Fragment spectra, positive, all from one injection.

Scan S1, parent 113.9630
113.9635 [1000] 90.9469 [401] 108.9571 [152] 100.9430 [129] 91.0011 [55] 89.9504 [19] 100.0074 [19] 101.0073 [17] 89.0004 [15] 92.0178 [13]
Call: Reads as inorganic or metal-containing ion. Estimated probability 0.80. It comes off at 887 s.

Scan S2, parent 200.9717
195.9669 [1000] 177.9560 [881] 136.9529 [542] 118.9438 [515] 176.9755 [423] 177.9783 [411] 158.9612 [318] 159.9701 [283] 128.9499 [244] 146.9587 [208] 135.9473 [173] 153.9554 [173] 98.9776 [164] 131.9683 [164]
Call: Reads as inorganic or metal-containing ion. Estimated probability 0.80. It comes off at 889 s.

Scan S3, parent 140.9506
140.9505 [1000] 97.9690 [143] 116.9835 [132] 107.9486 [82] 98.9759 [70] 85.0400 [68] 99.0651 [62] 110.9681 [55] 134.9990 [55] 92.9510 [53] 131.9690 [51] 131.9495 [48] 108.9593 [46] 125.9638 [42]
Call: No confident formula. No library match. It comes off at 887 s.

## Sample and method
Organism: Citrus medica
Mass spectrometer: maXis 4G
Preparation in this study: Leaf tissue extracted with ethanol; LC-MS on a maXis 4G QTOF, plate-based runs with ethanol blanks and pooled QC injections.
Strain: Citron
Material: leaf
Extract: ethanol
Title: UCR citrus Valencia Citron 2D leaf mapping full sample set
